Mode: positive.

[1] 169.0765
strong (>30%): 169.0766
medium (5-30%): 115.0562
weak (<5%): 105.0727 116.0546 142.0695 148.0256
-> Tentative composition C11H9N2+. RT 155 s.

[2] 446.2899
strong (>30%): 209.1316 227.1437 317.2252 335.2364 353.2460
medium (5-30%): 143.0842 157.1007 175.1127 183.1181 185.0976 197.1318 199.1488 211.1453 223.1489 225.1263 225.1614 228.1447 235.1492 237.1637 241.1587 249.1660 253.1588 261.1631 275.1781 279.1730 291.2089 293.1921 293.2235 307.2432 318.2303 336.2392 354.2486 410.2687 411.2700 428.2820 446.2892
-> [M+H-H2O]+ of C26H41NO6; best candidate, uncertain: 7-oxo-glycodeoxycholate, CC(CCC(=O)NCC(=O)O)C1CCC2C3C(=O)CC4CC(O)CCC4(C)C3CC(O)C12C. RT 254 s.
Candidates for C26H41NO6 [M+H-H2O]+, with the chance of each: 7-oxo-glycodeoxycholate, CC(CCC(=O)NCC(=O)O)C1CCC2C3C(=O)CC4CC(O)CCC4(C)C3CC(O)C12C: 0.54; none of these: 0.46
Peak formulas, by exact mass: 157.1007 C12H13+; 175.1127 C12H15O+; 197.1318 C15H17+; 199.1488 C15H19+; 209.1316 C16H17+; 223.1489 C17H19+; 227.1437 C16H19O+; 237.1637 C18H21+; 241.1587 C17H21O+; 253.1588 C18H21O+; 317.2252 C24H29+; 335.2364 C24H31O+; 410.2687 C26H36NO3+ loss of 2 H2O; 446.2892 C26H40NO5+ (precursor)

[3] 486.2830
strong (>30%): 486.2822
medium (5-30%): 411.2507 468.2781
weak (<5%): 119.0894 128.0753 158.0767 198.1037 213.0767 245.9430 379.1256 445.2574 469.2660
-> Tentative composition C26H41NNaO6+. RT 256 s.

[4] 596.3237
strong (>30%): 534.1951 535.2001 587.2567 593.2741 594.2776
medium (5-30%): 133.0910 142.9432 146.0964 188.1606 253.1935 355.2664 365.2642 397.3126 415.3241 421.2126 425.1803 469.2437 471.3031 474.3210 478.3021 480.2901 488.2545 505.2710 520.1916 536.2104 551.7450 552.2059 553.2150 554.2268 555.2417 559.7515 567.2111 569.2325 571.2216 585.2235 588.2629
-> The ion is C29H51NNaO8S+. A better scan would help confirm this. Much of the strong signal is not assigned to this ion. RT 260 s.

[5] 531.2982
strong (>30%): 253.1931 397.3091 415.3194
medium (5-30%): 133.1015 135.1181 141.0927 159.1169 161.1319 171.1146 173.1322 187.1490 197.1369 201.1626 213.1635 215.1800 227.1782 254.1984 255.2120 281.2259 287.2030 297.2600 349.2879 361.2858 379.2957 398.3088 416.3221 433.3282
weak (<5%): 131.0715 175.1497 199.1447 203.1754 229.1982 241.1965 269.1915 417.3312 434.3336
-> Tentative composition C27H47O8S+. A better scan would help confirm this. Much of the strong signal is not assigned to this ion. RT 261 s.

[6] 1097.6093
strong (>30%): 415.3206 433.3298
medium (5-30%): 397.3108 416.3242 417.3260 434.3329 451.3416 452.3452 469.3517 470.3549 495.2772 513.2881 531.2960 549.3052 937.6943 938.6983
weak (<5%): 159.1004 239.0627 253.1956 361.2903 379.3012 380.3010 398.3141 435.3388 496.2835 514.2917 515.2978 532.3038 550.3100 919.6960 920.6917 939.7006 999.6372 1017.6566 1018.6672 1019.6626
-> Tentative composition C54H97O18S2+. RT 261 s.
Peak formulas, by exact mass: 397.3108 C27H41O2+; 415.3206 C27H43O3+; 433.3298 C27H45O4+; 495.2772 C27H43O6S+; 513.2881 C27H45O7S+; 1017.6566 C54H97O15S+ loss of SO3

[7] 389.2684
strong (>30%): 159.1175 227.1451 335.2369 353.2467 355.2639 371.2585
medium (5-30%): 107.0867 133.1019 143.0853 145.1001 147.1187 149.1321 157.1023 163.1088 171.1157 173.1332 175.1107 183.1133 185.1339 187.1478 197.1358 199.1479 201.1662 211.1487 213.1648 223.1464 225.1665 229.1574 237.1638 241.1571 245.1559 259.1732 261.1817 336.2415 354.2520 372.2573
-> The ion is C24H37O4+. Another ion of the same compound would help confirm this. RT 263 s.

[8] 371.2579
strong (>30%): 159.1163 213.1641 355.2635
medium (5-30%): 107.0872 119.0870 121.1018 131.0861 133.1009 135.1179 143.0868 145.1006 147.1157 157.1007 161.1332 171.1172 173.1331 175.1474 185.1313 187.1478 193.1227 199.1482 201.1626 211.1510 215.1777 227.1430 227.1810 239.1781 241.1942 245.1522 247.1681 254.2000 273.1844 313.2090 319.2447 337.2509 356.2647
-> The ion is C24H35O3+. Likely class: Steroids and steroid derivatives. RT 264 s.
Peak formulas, by exact mass: 121.1018 C9H13+; 131.0861 C10H11+; 133.1009 C10H13+; 145.1006 C11H13+; 157.1007 C12H13+; 159.1163 C12H15+; 161.1332 C12H17+; 171.1172 C13H15+; 173.1331 C13H17+; 175.1474 C13H19+; 187.1478 C14H19+; 193.1227 C12H17O2+; 199.1482 C15H19+; 213.1641 C16H21+; 227.1430 C16H19O+; 241.1942 C18H25+; 273.1844 C18H25O2+ loss of C6H10O

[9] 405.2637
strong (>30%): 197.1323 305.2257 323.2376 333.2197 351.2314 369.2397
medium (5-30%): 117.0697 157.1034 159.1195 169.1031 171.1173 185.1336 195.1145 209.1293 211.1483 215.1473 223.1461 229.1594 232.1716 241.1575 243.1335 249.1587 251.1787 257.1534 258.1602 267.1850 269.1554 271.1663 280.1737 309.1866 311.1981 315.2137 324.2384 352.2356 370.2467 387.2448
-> C24H37O5+; most likely C24H36O5 as [M+H]+. No structure assigned. RT 266 s.

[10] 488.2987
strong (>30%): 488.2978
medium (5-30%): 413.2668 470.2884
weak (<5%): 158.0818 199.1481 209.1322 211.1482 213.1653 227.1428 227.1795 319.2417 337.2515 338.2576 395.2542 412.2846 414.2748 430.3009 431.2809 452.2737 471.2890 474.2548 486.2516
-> [M+Na]+ of C26H43NO6; best candidate, uncertain: glycocholic acid, CC(CCC(=O)NCC(=O)O)C1CCC2C3C(O)CC4CC(O)CCC4(C)C3CC(O)C12C. RT 270 s.
Candidates for C26H43NO6 [M+Na]+, with the chance of each: glycocholic acid, CC(CCC(=O)NCC(=O)O)C1CCC2C3C(O)CC4CC(O)CCC4(C)C3CC(O)C12C: 0.63; CC(CCC(=O)NCC(=O)O)C1CCC2C3(O)CCC4CC(O)CCC4(C)C3CC(O)C12C: 0.04; none of these: 0.33
Peak formulas, by exact mass: 158.0818 C7H12NO3+; 199.1481 C15H19+; 209.1322 C16H17+; 211.1482 C16H19+; 227.1428 C16H19O+; 227.1795 C17H23+; 319.2417 C24H31+; 337.2515 C24H33O+; 338.2576 C22H35NaO+•; 395.2542 C24H36NaO3+ loss of C2H7NO3; 412.2846 C26H38NO3+ loss of H5NaO3; 413.2668 C24H38NaO4+ loss of C2H5NO2; 414.2748 C24H39NaO4+•; 470.2884 C26H41NNaO5+ loss of H2O; 488.2978 C26H43NNaO6+ (precursor)

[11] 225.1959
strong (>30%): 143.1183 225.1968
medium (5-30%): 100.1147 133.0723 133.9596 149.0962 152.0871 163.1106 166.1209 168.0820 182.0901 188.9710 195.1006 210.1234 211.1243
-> [M+H]+ of C13H24N2O; best candidate, uncertain: Dicyclohexylurea, O=C(NC1CCCCC1)NC1CCCCC1. RT 286 s.

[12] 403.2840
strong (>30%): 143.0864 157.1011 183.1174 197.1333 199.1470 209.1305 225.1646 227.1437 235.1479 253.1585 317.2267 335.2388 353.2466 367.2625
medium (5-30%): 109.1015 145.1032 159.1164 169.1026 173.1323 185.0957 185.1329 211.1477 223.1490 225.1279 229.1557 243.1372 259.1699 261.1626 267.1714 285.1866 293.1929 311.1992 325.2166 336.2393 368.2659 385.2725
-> The ion is C25H39O4+. RT 316 s.
Candidates, with the chance of each: COC(=O)CCC(C)C1CCC2C3C(=O)CC4CC(O)CCC4(C)C3CC(O)C12C as [M+H-H2O]+: 0.38; COC(=O)CCC(C)C1CC(O)C2C3C(O)CC4CC(O)CCC4(C)C3CC(O)C12C as [M+H-2H2O]+: 0.10; none of these: 0.52
Peak formulas, by exact mass: 109.1015 C8H13+; 143.0864 C11H11+; 157.1011 C12H13+; 159.1164 C12H15+; 173.1323 C13H17+; 183.1174 C14H15+; 185.0957 C13H13O+; 185.1329 C14H17+; 197.1333 C15H17+; 211.1477 C16H19+; 225.1646 C17H21+; 227.1437 C16H19O+; 243.1372 C16H19O2+; 259.1699 C17H23O2+; 317.2267 C24H29+ loss of CH10O4; 325.2166 C22H29O2+ loss of C3H10O2; 353.2466 C24H33O2+ loss of CH6O2; 367.2625 C25H35O2+ loss of 2 H2O; 385.2725 C25H37O3+ loss of H2O

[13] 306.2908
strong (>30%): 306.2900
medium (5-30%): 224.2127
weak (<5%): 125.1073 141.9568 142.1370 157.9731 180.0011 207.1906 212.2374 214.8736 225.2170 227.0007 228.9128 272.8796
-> [M+H]+ of C19H35N3; best candidate, uncertain: 1,2,3-tricyclohexylguanidine, C1CCC(N=C(NC2CCCCC2)NC2CCCCC2)CC1. RT 324 s.
Candidates for C19H35N3 [M+H]+, with the chance of each: 1,2,3-tricyclohexylguanidine, C1CCC(N=C(NC2CCCCC2)NC2CCCCC2)CC1: 0.57; none of these: 0.43
Peak formulas, by exact mass: 125.1073 C7H13N2+; 212.2374 C14H30N+ loss of C5H6N2; 224.2127 C13H26N3+ loss of C6H10; 306.2900 C19H36N3+ (precursor)

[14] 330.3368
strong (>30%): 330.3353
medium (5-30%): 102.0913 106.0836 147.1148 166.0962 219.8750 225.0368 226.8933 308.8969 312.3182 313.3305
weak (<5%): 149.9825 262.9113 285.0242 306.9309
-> The ion is C20H44NO2+. A better scan would help confirm this. RT 349 s.

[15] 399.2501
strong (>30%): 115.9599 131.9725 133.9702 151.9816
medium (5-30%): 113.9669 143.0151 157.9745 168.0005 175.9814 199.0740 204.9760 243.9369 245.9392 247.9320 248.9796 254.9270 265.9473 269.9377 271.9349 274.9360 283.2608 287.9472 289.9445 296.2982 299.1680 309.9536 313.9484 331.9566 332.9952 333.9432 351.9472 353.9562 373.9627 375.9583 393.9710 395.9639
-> Tentative composition C18H40O7P+. Much of the strong signal is not assigned to this ion. RT 372 s.

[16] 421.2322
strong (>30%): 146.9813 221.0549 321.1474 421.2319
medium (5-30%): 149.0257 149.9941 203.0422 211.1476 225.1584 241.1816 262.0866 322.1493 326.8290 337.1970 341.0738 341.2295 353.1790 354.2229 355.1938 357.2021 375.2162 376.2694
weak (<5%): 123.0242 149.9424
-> The ion is C18H39NaO7P+. RT 372 s.

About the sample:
Study organism: Chordata
MS platform: maXis
Method: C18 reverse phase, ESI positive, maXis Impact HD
Animal group: mammal
Extract: methanol (100%)
Material: feces (bile acid extract)
Health: no disease reported
Project: TEST Bile Acids
